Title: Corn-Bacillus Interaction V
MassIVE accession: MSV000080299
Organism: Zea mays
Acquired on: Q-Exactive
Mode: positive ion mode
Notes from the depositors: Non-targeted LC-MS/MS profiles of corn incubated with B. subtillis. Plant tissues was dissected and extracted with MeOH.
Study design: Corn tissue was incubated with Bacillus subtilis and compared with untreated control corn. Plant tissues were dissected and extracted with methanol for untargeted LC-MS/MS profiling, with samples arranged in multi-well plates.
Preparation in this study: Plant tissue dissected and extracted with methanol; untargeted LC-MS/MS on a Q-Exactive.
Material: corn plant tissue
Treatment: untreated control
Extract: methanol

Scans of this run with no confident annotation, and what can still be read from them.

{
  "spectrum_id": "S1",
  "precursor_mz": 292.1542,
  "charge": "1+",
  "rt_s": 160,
  "peakList": {"81.0706": [46, "C6H9+"], "86.0973": [200, "C5H12N+"], "95.0499": [52, "C6H7O+"], "95.0862": [44, "C7H11+"], "99.0448": [42, "C5H7O2+"], "102.0909": [31, "C5H12NO+"], "105.0708": [50, "C8H9+"], "109.0663": 44, "121.0297": 35, "131.0509": 159, "137.0606": [54, "C8H9O2+"], "143.0869": 30, "145.1020": [38, "C11H13+"], "157.1032": 30, "159.0816": 49, "161.0597": [436, "C10H9O2+"], "161.0975": 42, "162.0653": 127, "173.0982": 40, "187.0770": 35, "187.1125": [45, "C13H15O+"], "201.0925": 38, "203.1091": 41, "211.1150": 35, "219.0031": 31, "228.9178": 143, "229.1256": 62, "233.1207": 66, "246.1488": [219, "C15H20NO2+"], "247.1352": 57, "250.9408": 56, "251.1305": 54, "257.1191": 35, "275.1015": 37, "275.1309": 156, "292.1546": [1000, "C16H22NO4+ precursor"]}
}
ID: C16H22NO4+; most likely C16H21NO4 as [M+H]+. No structure assigned.

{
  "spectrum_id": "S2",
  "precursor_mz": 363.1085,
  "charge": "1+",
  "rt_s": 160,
  "peakList": {"79.0545": 21, "95.0492": 29, "107.0491": [59, "C7H7O+"], "121.0649": [96, "C8H9O+"], "123.0441": [44, "C7H7O2+"], "125.0597": [50, "C7H9O2+"], "133.0284": [47, "C8H5O2+"], "135.0441": [109, "C8H7O2+"], "137.0597": [94, "C8H9O2+"], "146.0360": 25, "147.0442": 28, "149.0599": [443, "C9H9O2+"], "150.0674": 46, "151.0391": [1000, "C8H7O3+"], "152.0424": 100, "153.0548": [80, "C8H9O3+"], "161.0598": 21, "163.0390": [56, "C9H7O3+"], "165.0548": [82, "C9H9O3+"], "166.0624": 47, "167.0704": [108, "C9H11O3+"], "169.0498": 36, "177.0548": [100, "C10H9O3+"], "178.0625": [417, "C10H10O3+•"], "179.0662": 48, "193.0525": 58, "195.0652": [69, "C10H11O4+"], "196.0730": [243, "C10H12O4+•"], "197.0769": 29, "211.0597": 21, "283.0594": 20, "313.0703": [75, "C17H13O6+"], "314.0791": 16, "315.0854": 22, "345.0971": 21, "363.1107": [17, "C18H19O8+ precursor"]}
}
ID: C18H19O8+; most likely C18H18O8 as [M+H]+. No structure assigned.
Ranked candidates for C18H18O8 [M+H]+: COc1cc(C(=O)C(CO)Oc2ccc(C(=O)O)cc2OC)ccc1O (in silico) 0.18 | something else 0.82

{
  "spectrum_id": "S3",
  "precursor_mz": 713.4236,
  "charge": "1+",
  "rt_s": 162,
  "peakList": {"81.0700": [83, "C6H9+"], "84.0809": [246, "C5H10N+"], "85.0848": 13, "99.0450": [45, "C5H7O2+"], "102.0914": [81, "C5H12NO+"], "110.0973": 12, "115.0390": [98, "C5H7O3+"], "123.1169": [225, "C9H15+"], "124.1214": 11, "159.0654": [274, "C7H11O4+"], "160.0709": 13, "166.1596": [88, "C11H20N+"], "176.0936": 13, "202.1076": [73, "C9H16NO4+"], "216.1233": [1000, "C10H18NO4+"], "217.1267": 119, "242.1431": 41, "285.1804": [72, "C14H25N2O4+"], "298.2008": [289, "C16H28NO4+"], "299.2032": 55, "324.2207": 14, "499.3022": [118, "C25H43N2O8+"], "500.3134": 47, "713.4215": [356, "C36H61N2O12+ precursor"]}
}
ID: Best ion formula, uncertain: C36H61N2O12+.

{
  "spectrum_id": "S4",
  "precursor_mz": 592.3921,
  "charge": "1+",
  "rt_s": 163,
  "peakList": {"85.0660": 17, "87.0442": [275, "C4H7O2+"], "89.0598": [1000, "C4H9O2+"], "90.0637": 28, "113.9184": 17, "116.1042": 13, "117.0915": 16, "129.0926": 13, "131.0720": 58, "133.0860": [578, "C6H13O3+"], "134.0901": 22, "140.0700": 21, "146.8203": 14, "161.1200": 17, "175.0979": 43, "177.1124": [165, "C8H17O4+"], "219.1261": 20, "254.3051": 16, "447.3536": 28, "544.7881": 18, "565.2248": 17}
}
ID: C26H58NO13+; most likely C26H54O13 as [M+NH4]+. No structure assigned. Class: Organooxygen compounds.
Ranked candidates for C26H54O13 [M+NH4]+: CCOCCOCCOCCOCCOCCOCCOCCOCCOCCOCCOCCOCCO 0.43 | OCCOCCOCCOCCOCCOCCCCOCCOCCOCCOCCOCCOCCO 0.05 | something else 0.52

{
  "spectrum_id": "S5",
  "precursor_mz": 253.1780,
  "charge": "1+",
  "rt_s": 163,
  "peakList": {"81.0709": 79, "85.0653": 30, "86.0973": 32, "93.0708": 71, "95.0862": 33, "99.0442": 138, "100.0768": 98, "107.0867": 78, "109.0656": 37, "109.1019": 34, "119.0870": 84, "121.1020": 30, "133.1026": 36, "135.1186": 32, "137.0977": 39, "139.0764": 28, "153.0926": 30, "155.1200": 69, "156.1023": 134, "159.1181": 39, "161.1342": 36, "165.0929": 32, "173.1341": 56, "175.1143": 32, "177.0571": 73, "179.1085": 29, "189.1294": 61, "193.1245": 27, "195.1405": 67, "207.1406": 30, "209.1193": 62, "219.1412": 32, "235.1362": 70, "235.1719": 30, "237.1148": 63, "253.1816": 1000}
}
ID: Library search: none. No confident formula. Low-mass fragments fit 99.0442 C5H7O2+, 86.0973 C5H12N+, 85.0653 C5H9O+.

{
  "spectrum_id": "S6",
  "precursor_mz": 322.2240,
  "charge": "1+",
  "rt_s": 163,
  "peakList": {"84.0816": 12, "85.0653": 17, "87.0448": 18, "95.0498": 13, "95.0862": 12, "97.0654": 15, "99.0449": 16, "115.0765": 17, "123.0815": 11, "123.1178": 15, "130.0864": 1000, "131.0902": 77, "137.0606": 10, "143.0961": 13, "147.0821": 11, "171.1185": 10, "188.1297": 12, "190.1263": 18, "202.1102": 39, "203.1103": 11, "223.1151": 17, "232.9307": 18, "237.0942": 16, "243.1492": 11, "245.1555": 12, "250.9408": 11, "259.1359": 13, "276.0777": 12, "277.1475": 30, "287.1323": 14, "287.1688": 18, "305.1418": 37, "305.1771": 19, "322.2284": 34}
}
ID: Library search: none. Formula candidates: C15H32NO6+ 0.20. Low-mass fragments fit 130.0864 C6H12NO2+.

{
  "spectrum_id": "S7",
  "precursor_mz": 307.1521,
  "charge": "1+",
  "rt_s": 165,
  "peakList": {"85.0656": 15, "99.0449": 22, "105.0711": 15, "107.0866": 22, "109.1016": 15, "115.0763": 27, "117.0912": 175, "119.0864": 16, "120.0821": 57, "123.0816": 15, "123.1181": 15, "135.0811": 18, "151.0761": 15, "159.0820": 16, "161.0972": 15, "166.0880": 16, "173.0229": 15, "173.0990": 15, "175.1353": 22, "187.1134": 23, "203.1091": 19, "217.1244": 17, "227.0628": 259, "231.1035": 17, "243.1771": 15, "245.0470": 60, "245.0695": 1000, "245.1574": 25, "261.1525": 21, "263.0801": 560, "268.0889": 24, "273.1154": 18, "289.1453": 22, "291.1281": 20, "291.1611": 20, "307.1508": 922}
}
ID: Best ion formula, uncertain: C15H24NaO5+. Some main peaks are unassigned, so the spectrum may be mixed.

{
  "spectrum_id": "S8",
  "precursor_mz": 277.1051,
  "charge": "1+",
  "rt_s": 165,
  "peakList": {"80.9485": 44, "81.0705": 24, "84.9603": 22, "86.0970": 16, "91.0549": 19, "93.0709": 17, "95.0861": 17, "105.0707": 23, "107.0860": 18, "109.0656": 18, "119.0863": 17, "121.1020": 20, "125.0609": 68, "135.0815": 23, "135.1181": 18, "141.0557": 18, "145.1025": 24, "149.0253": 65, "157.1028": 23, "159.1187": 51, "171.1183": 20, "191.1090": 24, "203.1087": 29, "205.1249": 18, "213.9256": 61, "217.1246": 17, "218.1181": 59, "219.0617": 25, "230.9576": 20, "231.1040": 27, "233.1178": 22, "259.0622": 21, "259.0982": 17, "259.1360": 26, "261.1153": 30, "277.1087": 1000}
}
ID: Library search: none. No confident formula. Low-mass fragments fit 121.1020 C9H13+, 119.0863 C9H11+, 109.0656 C7H9O+, 107.0860 C8H11+, 105.0707 C8H9+, 95.0861 C7H11+, 91.0549 C7H7+, 86.0970 C5H12N+, 81.0705 C6H9+.

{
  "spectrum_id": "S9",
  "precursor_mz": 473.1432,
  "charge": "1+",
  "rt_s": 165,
  "peakList": {"81.0706": [61, "C6H9+"], "84.0816": 44, "86.0972": 47, "87.0446": [62, "C4H7O2+"], "87.1144": 40, "89.0599": [872, "C4H9O2+"], "99.0452": 200, "102.0922": 41, "109.8515": 35, "115.0404": 64, "123.1188": 72, "131.0715": 38, "133.0860": [638, "C6H13O3+"], "140.0693": 96, "152.0212": 47, "159.0654": [623, "C7H11O4+"], "173.1303": 81, "177.1148": 327, "201.1268": [61, "C14H17O+"], "216.1266": 747, "217.0499": [156, "C12H9O4+"], "218.0571": [88, "C12H10O4+•"], "219.0653": [70, "C12H11O4+"], "231.0650": [87, "C13H11O4+"], "245.0719": 57, "248.0657": [831, "C11H13NaO5+•"], "249.0753": [59, "C13H13O5+"], "283.1779": 54, "302.2382": 48, "355.1989": 57, "443.1380": 182, "468.9875": 45, "473.1422": [1000, "C22H26NaO10+ precursor"]}
}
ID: Best ion formula, uncertain: C22H26NaO10+.

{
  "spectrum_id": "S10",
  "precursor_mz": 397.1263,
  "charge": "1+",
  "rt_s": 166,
  "peakList": {"89.0598": [511, "C4H9O2+"], "97.0656": [40, "C6H9O+"], "97.1011": 29, "101.0608": [62, "C5H9O2+"], "103.0396": [51, "C4H7O3+"], "107.0865": [41, "C8H11+"], "114.8693": 28, "115.0767": 208, "133.0860": [1000, "C6H13O3+"], "191.1299": 136, "200.0298": 30, "229.1450": 35, "233.0465": 61, "347.0396": 52, "352.9831": 41, "353.1795": 114, "357.1723": 34, "379.1785": 46, "397.1241": [824, "C20H22NaO7+ precursor"]}
}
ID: Best ion formula, uncertain: C20H22NaO7+. Another ion of the same compound would help confirm this.

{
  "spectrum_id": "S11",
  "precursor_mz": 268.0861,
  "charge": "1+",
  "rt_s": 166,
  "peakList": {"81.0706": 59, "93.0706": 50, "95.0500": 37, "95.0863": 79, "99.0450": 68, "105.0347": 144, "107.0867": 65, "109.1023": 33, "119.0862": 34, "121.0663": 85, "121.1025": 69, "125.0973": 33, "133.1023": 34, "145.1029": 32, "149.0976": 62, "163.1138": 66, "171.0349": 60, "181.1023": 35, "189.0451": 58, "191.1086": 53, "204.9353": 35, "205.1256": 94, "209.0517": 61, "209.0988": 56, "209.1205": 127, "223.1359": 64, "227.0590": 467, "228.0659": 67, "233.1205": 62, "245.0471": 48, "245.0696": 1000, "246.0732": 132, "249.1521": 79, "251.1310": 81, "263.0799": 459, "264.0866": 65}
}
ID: Reads as metal adduct ion.

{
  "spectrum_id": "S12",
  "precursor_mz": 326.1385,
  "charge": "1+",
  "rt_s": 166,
  "peakList": {"81.0707": 24, "89.0607": 62, "91.0552": [74, "C7H7+"], "95.0498": 21, "99.0810": [45, "C6H11O+"], "105.0711": 22, "115.0764": [41, "C6H11O2+"], "117.0910": [1000, "C6H13O2+"], "118.0943": 83, "120.0809": [169, "C8H10N+"], "123.0817": 27, "131.0503": 25, "133.0874": 18, "135.1033": 17, "137.0616": 49, "137.0975": 17, "146.0376": 20, "161.0600": [383, "C10H9O2+"], "162.0662": 51, "166.0878": 22, "175.1333": 258, "176.1381": 23, "179.1072": 20, "193.1467": 66, "233.1777": 25, "245.0735": 58, "251.1878": 45, "261.0448": 46, "263.0825": 27, "280.1326": [139, "C18H18NO2+"], "281.1401": 25, "291.1270": 40, "293.1412": 19, "309.2267": 408, "310.2298": 88, "326.1383": [635, "C19H20NO4+ precursor"]}
}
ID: C19H20NO4+; most likely C19H19NO4 as [M+H]+. No structure assigned. Class: Carboxylic acids and derivatives.

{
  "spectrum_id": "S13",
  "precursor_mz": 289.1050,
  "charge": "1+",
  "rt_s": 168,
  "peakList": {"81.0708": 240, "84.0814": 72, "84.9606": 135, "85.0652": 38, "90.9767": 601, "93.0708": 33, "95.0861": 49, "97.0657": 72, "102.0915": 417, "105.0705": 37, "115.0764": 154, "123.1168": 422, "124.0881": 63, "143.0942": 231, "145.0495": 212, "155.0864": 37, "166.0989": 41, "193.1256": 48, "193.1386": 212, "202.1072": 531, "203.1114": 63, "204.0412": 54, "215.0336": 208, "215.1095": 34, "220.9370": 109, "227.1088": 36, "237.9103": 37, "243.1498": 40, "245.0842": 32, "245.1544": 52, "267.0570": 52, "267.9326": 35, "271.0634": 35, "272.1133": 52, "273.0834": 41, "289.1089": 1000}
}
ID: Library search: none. No confident formula. Low-mass fragments fit 123.1168 C9H15+, 105.0705 C8H9+, 102.0915 C5H12NO+, 97.0657 C6H9O+, 95.0861 C7H11+, 93.0708 C7H9+, 85.0652 C5H9O+, 84.0814 C5H10N+, 81.0708 C6H9+.

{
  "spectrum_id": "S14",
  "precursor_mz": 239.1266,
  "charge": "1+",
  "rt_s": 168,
  "peakList": {"81.0705": [53, "C6H9+"], "84.9602": 57, "89.0606": [198, "C4H9O2+"], "93.0705": [124, "C7H9+"], "95.0496": [65, "C6H7O+"], "95.0866": [189, "C7H11+"], "99.0445": [61, "C5H7O2+"], "103.0754": [1000, "C5H11O2+"], "105.0707": [56, "C8H9+"], "107.0866": 153, "109.0653": [62, "C7H9O+"], "109.1022": [88, "C8H13+"], "119.0861": [73, "C9H11+"], "121.1027": 180, "123.0819": 149, "133.1023": [83, "C10H13+"], "135.1183": 147, "145.1024": 76, "147.1034": 217, "147.1182": 48, "163.0771": 66, "165.0913": [265, "C10H13O2+"], "177.1294": 54, "179.1090": 89, "193.1240": 142, "194.9464": 148, "195.1246": 69, "197.0735": 278, "198.0766": 59, "205.1250": 59, "221.1201": 180, "221.1577": 57, "223.1001": 89, "223.1362": 82, "223.1575": 140, "239.1264": [360, "C13H19O4+ precursor"]}
}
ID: Ion formula C13H19O4+; adduct and structure open. This scan alone may not settle the call.

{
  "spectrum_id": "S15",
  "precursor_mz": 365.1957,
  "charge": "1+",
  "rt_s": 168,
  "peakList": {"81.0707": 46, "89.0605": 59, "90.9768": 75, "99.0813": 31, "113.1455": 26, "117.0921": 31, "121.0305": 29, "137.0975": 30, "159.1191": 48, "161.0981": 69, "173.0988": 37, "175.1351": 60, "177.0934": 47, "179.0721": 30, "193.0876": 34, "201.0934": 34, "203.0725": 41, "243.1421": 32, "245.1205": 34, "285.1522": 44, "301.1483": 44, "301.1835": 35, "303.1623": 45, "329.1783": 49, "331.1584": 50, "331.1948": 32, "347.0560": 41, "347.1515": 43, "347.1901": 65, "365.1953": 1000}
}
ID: Best ion formula, uncertain: C20H29O6+.

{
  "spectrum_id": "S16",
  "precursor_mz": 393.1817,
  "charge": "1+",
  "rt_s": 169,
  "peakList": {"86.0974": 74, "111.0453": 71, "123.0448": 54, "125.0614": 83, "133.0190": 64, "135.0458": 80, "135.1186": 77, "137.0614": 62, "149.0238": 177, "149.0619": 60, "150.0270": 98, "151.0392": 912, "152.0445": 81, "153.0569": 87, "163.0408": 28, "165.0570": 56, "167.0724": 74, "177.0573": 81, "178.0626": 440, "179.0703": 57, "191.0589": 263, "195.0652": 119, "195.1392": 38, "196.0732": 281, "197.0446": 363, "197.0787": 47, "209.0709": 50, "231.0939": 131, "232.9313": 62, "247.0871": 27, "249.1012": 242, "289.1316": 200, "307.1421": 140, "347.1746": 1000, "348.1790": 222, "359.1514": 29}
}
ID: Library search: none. No confident formula. Losses from the precursor: CH2O2 to 347.1746. Low-mass fragments fit 123.0448 C7H7O2+.
